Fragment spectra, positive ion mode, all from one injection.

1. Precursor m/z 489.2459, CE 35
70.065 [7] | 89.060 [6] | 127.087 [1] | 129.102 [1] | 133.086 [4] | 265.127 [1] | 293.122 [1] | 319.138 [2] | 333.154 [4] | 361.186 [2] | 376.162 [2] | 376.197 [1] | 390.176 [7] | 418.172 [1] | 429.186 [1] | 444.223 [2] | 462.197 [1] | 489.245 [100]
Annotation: Low-mass fragments fit 129.102 C6H13N2O+, 127.087 C6H11N2O+, 89.060 C4H9O2+, 70.065 C4H8N+. The spectrum may be mixed. It comes off at 1.7 min.

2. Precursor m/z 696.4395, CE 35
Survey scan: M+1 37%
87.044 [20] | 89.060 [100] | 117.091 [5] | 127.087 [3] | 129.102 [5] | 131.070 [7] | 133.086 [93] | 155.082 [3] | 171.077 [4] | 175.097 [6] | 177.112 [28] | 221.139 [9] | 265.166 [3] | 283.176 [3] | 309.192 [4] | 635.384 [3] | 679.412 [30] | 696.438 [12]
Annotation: Likely HO-PEG15-OH, OCCOCCOCCOCCOCCOCCOCCOCCOCCOCCOCCOCCOCCOCCOCCO (C30H62O16, [M+NH4]+). Confidence 0.87. It comes off at 1.6 min.
Candidates for C30H62O16 [M+NH4]+, with the chance of each: HO-PEG15-OH, OCCOCCOCCOCCOCCOCCOCCOCCOCCOCCOCCOCCOCCOCCOCCO: 87%; something else: 13%
Fragment ions: 696.438: C30H66NO16+ (precursor); 679.412: C30H63O16+ (NH3 lost); 221.139: C10H21O5+; 177.112: C8H17O4+; 175.097: C8H15O4+; 131.070: C6H11O3+; 117.091: C6H13O2+; 89.060: C4H9O2+; 87.044: C4H7O2+

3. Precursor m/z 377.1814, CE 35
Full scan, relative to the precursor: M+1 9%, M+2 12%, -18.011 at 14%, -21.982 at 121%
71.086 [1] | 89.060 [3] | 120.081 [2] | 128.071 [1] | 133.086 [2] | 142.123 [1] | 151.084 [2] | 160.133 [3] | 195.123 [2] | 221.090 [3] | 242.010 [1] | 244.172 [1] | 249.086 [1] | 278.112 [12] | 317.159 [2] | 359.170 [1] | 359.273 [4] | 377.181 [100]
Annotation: Ion formula probably C16H26N4NaO5+. This scan alone may not settle the call. Confidence 0.74. It comes off at 1.7 min.
Fragment ions: 377.181: C16H26N4NaO5+ (precursor); 359.170: C16H24N4NaO4+ (H2O lost); 317.159: C14H22N4NaO3+ (C2H4O2 lost); 278.112: C11H17N3NaO4+ (C5H9NO lost); 249.086: C10H14N2NaO4+ (C6H12N2O lost); 221.090: C9H14N2NaO3+ (C7H12N2O2 lost); 195.123: C8H19O5+ (C8H7N4Na lost); 160.133: C8H18NO2+; 151.084: C6H12N2NaO+; 142.123: C8H16NO+; 128.071: C6H10NO2+; 120.081: C8H10N+; 89.060: C4H9O2+; 71.086: C5H11+

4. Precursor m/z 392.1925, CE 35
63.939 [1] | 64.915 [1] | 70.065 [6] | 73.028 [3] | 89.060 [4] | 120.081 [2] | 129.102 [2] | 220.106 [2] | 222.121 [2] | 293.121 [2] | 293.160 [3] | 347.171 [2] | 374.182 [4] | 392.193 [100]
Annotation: Mass differences fit H2O to 374.182. Low-mass fragments fit 129.102 C6H13N2O+, 120.081 C8H10N+, 89.060 C4H9O2+, 73.028 C3H5O2+, 70.065 C4H8N+. The spectrum may be mixed. It comes off at 1.7 min.

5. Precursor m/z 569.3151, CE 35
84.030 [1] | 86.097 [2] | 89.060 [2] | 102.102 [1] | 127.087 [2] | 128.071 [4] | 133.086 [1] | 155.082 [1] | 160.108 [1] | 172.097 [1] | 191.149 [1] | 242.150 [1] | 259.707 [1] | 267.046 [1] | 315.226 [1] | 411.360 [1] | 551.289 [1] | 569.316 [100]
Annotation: Low-mass fragments fit 172.097 C8H14NO3+, 160.108 C6H14N3O2+, 155.082 C7H11N2O2+, 128.071 C6H10NO2+, 127.087 C6H11N2O+, 102.102 C4H12N3+, 89.060 C4H9O2+, 86.097 C5H12N+. It comes off at 1.7 min.

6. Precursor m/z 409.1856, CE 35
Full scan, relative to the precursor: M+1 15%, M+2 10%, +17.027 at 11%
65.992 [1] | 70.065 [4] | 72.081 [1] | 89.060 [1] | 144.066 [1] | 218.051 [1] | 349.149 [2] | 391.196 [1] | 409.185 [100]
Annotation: Low-mass fragments fit 144.066 C6H10NO3+, 89.060 C4H9O2+, 72.081 C4H10N+, 70.065 C4H8N+. It comes off at 1.7 min.

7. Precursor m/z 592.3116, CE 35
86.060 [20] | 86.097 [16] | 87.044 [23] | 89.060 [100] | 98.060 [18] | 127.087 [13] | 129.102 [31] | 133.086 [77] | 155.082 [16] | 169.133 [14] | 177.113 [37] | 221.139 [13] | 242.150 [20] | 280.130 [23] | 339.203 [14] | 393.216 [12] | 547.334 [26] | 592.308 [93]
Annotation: Low-mass fragments fit 155.082 C7H11N2O2+, 129.102 C6H13N2O+, 127.087 C6H11N2O+, 98.060 C5H8NO+, 89.060 C4H9O2+, 87.044 C4H7O2+, 86.097 C5H12N+, 86.060 C4H8NO+. The spectrum may be mixed. It comes off at 1.6 min.

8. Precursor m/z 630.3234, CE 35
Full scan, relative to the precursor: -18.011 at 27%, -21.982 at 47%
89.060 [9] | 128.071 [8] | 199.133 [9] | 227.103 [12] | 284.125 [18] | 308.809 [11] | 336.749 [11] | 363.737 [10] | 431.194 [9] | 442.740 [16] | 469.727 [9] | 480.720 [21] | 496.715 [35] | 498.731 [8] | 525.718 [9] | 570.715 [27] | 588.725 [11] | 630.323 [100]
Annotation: Low-mass fragments fit 128.071 C6H10NO2+, 89.060 C4H9O2+. It comes off at 1.7 min.

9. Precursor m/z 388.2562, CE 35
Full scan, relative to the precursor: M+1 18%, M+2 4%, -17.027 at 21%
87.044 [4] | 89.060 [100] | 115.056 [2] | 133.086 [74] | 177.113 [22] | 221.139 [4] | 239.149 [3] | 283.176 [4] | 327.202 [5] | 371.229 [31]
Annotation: Tentatively Octaethylene glycol, OCCOCCOCCOCCOCCOCCOCCOCCO (C16H34O9, [M+NH4]+). Class: Organooxygen compounds. Confidence 0.51. It comes off at 1.7 min.
Candidates for C16H34O9 [M+NH4]+, with the chance of each: Octaethylene glycol, OCCOCCOCCOCCOCCOCCOCCOCCO: 51%; something else: 49%
Fragment ions: 371.229: C16H35O9+ (NH3 lost); 327.202: C14H31O8+ (C2H7NO lost); 283.176: C12H27O7+ (C4H11NO2 lost); 177.113: C8H17O4+; 89.060: C4H9O2+; 87.044: C4H7O2+

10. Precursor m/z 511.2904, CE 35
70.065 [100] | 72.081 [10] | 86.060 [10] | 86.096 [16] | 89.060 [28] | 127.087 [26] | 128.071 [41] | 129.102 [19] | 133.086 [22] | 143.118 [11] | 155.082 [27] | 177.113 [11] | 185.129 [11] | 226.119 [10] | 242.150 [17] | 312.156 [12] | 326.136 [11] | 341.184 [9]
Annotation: Low-mass fragments fit 155.082 C7H11N2O2+, 143.118 C7H15N2O+, 129.102 C6H13N2O+, 128.071 C6H10NO2+, 127.087 C6H11N2O+, 89.060 C4H9O2+, 86.096 C5H12N+, 86.060 C4H8NO+, 72.081 C4H10N+, 70.065 C4H8N+. The spectrum may be mixed. It comes off at 1.7 min.

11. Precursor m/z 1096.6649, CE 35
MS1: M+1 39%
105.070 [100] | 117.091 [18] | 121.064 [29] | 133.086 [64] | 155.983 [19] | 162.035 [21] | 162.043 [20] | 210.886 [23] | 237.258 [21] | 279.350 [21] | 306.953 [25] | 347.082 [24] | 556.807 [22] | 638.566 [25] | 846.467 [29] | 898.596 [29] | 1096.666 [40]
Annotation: Low-mass fragments fit 117.091 C6H13O2+, 105.070 C8H9+. It comes off at 1.7 min.

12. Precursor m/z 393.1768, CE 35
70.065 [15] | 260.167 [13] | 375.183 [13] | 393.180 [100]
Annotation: Ion formula probably C18H25N4O6+. This scan alone may not settle the call. The spectrum may be mixed. It comes off at 1.7 min.

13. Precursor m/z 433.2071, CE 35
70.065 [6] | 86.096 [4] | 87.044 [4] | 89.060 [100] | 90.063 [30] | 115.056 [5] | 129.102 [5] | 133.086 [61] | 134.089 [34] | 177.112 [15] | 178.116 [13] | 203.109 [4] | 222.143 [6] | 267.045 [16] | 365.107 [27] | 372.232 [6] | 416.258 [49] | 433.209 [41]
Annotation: Low-mass fragments fit 129.102 C6H13N2O+, 89.060 C4H9O2+, 70.065 C4H8N+. It comes off at 1.7 min.

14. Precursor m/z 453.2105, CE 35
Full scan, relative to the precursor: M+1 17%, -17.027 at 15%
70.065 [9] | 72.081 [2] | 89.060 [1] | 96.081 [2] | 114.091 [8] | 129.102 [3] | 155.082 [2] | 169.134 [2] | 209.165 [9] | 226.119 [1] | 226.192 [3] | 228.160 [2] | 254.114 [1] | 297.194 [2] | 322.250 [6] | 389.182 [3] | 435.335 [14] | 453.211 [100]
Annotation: Low-mass fragments fit 169.134 C9H17N2O+, 155.082 C7H11N2O2+, 129.102 C6H13N2O+, 114.091 C6H12NO+, 96.081 C6H10N+, 89.060 C4H9O2+, 72.081 C4H10N+, 70.065 C4H8N+. It comes off at 1.7 min.

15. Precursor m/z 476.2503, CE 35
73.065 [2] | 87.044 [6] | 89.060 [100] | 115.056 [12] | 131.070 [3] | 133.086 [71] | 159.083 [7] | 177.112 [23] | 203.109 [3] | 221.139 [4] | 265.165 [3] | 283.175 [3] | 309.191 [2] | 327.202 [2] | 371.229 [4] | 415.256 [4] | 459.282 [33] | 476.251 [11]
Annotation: Low-mass fragments fit 89.060 C4H9O2+, 87.044 C4H7O2+. The spectrum may be mixed. It comes off at 1.7 min.

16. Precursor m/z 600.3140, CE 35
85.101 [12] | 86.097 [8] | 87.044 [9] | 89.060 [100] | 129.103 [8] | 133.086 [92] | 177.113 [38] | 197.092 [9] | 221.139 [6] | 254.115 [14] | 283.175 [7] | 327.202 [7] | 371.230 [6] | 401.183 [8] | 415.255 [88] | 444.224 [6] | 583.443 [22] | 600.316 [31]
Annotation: Low-mass fragments fit 129.103 C6H13N2O+, 89.060 C4H9O2+, 87.044 C4H7O2+, 86.097 C5H12N+, 85.101 C6H13+. The spectrum may be mixed. It comes off at 1.7 min.

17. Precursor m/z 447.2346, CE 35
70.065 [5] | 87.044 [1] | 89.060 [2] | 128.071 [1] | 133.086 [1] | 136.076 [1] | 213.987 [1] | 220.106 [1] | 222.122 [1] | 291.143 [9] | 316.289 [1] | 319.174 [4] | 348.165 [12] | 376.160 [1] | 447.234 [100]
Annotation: Low-mass fragments fit 136.076 C8H10NO+, 128.071 C6H10NO2+, 89.060 C4H9O2+, 87.044 C4H7O2+, 70.065 C4H8N+. It comes off at 1.7 min.

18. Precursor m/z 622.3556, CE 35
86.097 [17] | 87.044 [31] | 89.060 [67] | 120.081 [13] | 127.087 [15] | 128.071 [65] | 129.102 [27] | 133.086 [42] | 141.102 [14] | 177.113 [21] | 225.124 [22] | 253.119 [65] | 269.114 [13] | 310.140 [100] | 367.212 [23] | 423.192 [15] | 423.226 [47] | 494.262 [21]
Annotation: Candidate ion formulas, none certain: C28H52N3O12+ 0.55. If C28H52N3O12+: fragments: 494.262 C22H40NO11+, 367.212 C20H31O6+, 310.140 C14H20N3O5+, 269.114 C12H17N2O5+, 253.119 C12H17N2O4+, 225.124 C11H17N2O3+, 177.113 C8H17O4+, 141.102 C7H13N2O+, 129.102 C6H13N2O+, 128.071 C6H10NO2+, 127.087 C6H11N2O+, 120.081 C8H10N+, 89.060 C4H9O2+, 87.044 C4H7O2+, 86.097 C5H12N+. The spectrum may be mixed. It comes off at 1.7 min.

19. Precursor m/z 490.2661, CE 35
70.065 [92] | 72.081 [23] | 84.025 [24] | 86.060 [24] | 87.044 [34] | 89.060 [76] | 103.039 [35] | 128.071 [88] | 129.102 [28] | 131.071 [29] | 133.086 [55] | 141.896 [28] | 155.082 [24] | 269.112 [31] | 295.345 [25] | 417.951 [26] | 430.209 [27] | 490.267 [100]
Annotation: Ion formula probably C24H36N5O6+. This scan alone may not settle the call. Confidence 0.73. The spectrum may be mixed. It comes off at 1.7 min.
Fragment ions: 490.267: C24H36N5O6+ (precursor); 430.209: C21H28N5O5+ (C3H8O lost); 269.112: C10H15N5O4+•; 155.082: C7H11N2O2+; 131.071: C6H11O3+; 129.102: C6H13N2O+; 128.071: C6H10NO2+; 103.039: C4H7O3+; 87.044: C4H7O2+; 86.060: C4H8NO+; 72.081: C4H10N+; 70.065: C4H8N+

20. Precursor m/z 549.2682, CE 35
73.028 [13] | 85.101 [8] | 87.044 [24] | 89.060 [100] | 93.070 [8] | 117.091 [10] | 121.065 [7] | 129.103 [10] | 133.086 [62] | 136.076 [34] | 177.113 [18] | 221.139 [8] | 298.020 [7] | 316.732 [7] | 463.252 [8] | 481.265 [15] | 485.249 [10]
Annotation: Ion formula probably C25H37N6O8+. Confidence 0.82. The spectrum may be mixed. It comes off at 1.7 min.
Fragment ions: 485.249: C24H33N6O5+ (CH2O2 + H2O lost); 481.265: C23H37N4O7+ (C2N2O lost); 177.113: C8H17O4+; 136.076: C8H10NO+; 129.103: C6H13N2O+; 121.065: C8H9O+; 117.091: C6H13O2+; 93.070: C7H9+; 89.060: C4H9O2+; 87.044: C4H7O2+; 85.101: C6H13+; 73.028: C3H5O2+

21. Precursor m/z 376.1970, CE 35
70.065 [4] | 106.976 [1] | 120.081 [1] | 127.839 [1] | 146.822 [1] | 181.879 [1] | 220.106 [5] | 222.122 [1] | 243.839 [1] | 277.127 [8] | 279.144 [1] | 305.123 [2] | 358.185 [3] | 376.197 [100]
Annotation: Mass differences fit H2O to 358.185. Low-mass fragments fit 120.081 C8H10N+, 70.065 C4H8N+. It comes off at 1.7 min.

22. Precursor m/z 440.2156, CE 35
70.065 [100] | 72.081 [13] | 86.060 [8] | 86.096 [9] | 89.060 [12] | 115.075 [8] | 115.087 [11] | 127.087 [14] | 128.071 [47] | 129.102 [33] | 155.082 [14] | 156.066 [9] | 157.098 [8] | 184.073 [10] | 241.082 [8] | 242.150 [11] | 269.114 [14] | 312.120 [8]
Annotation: Low-mass fragments fit 157.098 C7H13N2O2+, 156.066 C7H10NO3+, 155.082 C7H11N2O2+, 129.102 C6H13N2O+, 128.071 C6H10NO2+, 127.087 C6H11N2O+, 115.087 C5H11N2O+, 115.075 C6H11O2+, 89.060 C4H9O2+, 86.096 C5H12N+, 86.060 C4H8NO+, 72.081 C4H10N+, 70.065 C4H8N+. Candidate ion formulas, none certain: C19H30N5O7+ 0.11. The spectrum may be mixed. It comes off at 1.6 min.

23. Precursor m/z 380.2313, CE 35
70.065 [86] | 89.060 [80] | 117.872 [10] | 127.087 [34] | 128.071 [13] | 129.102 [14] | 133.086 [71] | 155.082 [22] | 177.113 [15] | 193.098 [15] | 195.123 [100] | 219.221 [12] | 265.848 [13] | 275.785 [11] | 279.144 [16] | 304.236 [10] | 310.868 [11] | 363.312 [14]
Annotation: Low-mass fragments fit 155.082 C7H11N2O2+, 129.102 C6H13N2O+, 128.071 C6H10NO2+, 127.087 C6H11N2O+, 89.060 C4H9O2+, 70.065 C4H8N+. It comes off at 1.7 min.

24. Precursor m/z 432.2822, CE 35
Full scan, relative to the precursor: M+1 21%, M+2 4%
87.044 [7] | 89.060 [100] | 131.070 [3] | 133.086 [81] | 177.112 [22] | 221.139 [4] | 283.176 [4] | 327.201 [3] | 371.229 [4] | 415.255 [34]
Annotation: Tentatively Nonaethylene glycol, OCCOCCOCCOCCOCCOCCOCCOCCOCCO (C18H38O10, [M+NH4]+). Confidence 0.61. It comes off at 1.7 min.
Candidates for C18H38O10 [M+NH4]+, with the chance of each: Nonaethylene glycol, OCCOCCOCCOCCOCCOCCOCCOCCOCCO: 61%; something else: 39%
Fragment ions: 415.255: C18H39O10+ (NH3 lost); 221.139: C10H21O5+; 177.112: C8H17O4+; 89.060: C4H9O2+; 87.044: C4H7O2+

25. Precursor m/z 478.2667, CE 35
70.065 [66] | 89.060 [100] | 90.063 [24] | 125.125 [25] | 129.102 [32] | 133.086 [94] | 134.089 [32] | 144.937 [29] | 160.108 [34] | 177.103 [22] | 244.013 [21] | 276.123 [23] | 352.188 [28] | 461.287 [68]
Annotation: Low-mass fragments fit 160.108 C6H14N3O2+, 129.102 C6H13N2O+, 89.060 C4H9O2+, 70.065 C4H8N+. It comes off at 1.7 min.

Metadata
Organism or sample type: Homo sapiens
Mass spectrometer: Obitrap ID-X Tribrid
Run details: material: tibial bone; clinical group: deceased body donor; time: 2-10 days (fresh, pre-placement); method: reversed-phase C18, positive ESI, lipidomics; decomposition stage: Fresh
Data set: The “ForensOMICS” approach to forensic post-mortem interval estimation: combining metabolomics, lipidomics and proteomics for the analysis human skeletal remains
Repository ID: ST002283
